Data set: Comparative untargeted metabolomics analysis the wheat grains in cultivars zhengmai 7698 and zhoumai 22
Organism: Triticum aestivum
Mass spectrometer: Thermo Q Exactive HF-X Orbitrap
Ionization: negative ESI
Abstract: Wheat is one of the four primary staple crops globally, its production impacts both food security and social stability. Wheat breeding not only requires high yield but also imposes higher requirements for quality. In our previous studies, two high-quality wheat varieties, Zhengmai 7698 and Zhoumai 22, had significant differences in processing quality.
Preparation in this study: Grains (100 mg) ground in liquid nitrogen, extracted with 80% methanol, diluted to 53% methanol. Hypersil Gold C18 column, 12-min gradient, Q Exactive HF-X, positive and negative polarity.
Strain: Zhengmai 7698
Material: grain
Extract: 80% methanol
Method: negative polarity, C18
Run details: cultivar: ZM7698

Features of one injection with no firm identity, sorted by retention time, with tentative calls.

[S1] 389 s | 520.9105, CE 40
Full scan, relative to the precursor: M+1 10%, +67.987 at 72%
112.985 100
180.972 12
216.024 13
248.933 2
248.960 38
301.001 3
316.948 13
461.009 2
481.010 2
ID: Reads as inorganic or metal-containing ion. Confidence 0.80.

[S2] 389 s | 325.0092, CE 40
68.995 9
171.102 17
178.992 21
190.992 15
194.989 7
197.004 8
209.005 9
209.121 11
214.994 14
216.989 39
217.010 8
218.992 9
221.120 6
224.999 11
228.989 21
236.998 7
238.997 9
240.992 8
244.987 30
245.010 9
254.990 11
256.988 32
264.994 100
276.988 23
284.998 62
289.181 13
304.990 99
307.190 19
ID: No confident match or formula. The spectrum may be mixed.

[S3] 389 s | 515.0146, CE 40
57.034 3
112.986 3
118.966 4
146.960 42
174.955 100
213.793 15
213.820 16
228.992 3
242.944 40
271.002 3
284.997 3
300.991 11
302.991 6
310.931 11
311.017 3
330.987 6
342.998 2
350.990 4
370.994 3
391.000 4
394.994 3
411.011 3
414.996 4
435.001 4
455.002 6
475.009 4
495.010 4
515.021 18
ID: Reads as inorganic or metal-containing ion. Confidence 0.80. The spectrum may be mixed.

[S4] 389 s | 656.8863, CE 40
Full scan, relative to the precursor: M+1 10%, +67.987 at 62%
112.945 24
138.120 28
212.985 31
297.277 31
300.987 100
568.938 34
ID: Reads as inorganic or metal-containing ion. This scan alone may not settle the call. Confidence 0.78.

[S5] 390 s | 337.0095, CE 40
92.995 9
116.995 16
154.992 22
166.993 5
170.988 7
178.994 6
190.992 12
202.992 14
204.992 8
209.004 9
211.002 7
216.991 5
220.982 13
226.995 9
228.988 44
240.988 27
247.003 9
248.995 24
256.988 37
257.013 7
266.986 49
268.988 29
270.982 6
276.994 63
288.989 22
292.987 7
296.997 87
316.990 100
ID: Reads as metal adduct ion. Confidence 0.53. The spectrum may be mixed.

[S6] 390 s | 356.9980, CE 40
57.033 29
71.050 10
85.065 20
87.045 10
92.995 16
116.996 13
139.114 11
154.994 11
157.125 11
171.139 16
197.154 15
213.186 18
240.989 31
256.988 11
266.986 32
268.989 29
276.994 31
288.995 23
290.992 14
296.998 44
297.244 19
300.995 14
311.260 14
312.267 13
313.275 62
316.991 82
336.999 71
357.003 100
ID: Unknown. The spectrum may be mixed.

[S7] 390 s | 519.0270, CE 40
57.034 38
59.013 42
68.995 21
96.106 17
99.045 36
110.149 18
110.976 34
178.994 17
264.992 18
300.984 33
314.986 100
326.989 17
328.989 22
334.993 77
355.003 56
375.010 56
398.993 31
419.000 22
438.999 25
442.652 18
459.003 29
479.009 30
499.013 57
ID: No annotation. The spectrum may be mixed.

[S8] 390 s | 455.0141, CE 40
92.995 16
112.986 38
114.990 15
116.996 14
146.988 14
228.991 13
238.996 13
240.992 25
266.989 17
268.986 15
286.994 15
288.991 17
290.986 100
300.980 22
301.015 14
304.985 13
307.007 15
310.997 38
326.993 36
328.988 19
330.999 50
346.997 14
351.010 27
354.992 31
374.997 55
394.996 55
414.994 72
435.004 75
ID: Mass differences fit HF to 435.004. The spectrum may be mixed.

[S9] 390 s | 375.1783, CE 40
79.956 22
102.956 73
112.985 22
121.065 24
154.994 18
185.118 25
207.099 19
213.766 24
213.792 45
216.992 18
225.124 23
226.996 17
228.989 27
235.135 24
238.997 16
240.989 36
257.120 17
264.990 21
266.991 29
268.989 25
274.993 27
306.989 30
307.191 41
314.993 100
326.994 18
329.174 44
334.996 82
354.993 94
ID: Ion formula probably C19H28NaO6-. This ion alone may not settle the call. The spectrum may be mixed.

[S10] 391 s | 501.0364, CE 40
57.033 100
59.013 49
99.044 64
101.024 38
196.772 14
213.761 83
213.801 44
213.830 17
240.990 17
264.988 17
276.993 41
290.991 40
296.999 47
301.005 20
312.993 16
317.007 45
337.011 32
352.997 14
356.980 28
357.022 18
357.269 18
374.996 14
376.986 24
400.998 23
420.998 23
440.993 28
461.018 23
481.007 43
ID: Not annotated. The spectrum may be mixed.

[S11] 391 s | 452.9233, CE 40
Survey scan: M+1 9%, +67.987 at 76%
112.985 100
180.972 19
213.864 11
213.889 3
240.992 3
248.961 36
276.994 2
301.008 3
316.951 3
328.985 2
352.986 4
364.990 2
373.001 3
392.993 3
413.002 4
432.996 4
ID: Likely salt cluster ion: C7H7O14Na6-. Confidence 0.91.

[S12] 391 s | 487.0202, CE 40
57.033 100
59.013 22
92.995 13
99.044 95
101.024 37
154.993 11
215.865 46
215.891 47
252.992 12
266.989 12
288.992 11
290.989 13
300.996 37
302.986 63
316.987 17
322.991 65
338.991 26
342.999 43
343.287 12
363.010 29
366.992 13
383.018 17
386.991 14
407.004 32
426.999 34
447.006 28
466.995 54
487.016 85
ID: Not annotated. The spectrum may be mixed.

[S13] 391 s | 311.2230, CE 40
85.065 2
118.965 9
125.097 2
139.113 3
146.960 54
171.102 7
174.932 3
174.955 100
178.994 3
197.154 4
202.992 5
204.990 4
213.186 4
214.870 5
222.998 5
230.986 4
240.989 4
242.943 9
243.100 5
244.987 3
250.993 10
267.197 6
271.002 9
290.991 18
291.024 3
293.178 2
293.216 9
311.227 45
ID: The ion is C18H31O4-. This scan alone may not settle the call. Some main peaks are unassigned, so the spectrum may be mixed. The spectrum may be mixed.

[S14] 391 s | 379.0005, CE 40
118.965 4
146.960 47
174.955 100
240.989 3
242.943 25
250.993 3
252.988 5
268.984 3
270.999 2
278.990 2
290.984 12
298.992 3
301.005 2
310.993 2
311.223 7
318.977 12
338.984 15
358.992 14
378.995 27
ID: Reads as inorganic or metal-containing ion. Confidence 0.80. The spectrum may be mixed.

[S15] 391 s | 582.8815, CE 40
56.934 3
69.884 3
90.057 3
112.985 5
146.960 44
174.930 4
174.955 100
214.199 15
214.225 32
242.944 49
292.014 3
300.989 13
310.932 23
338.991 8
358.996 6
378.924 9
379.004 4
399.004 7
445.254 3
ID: Reads as inorganic or metal-containing ion. Confidence 0.80. The spectrum may be mixed.

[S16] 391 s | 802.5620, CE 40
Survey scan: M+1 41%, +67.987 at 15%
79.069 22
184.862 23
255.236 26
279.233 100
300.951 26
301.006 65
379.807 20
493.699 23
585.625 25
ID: The ion is C43H81NO10P-.

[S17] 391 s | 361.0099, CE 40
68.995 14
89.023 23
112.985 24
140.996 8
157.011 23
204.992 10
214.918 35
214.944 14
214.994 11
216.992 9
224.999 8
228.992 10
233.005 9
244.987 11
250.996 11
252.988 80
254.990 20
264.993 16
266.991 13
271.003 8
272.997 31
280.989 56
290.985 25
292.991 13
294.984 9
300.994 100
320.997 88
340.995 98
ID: Reads as metal adduct ion. Confidence 0.55. The spectrum may be mixed.

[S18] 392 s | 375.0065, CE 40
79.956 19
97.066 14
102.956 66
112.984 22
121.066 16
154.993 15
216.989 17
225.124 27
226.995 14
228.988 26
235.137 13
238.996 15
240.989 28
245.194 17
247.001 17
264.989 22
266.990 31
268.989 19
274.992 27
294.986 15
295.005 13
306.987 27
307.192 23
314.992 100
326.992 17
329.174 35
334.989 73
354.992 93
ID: Not annotated. The spectrum may be mixed.

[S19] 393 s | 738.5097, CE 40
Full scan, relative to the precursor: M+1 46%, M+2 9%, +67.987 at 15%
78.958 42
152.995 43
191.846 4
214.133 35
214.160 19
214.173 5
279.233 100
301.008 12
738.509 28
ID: The ion is C41H73NO8P-.
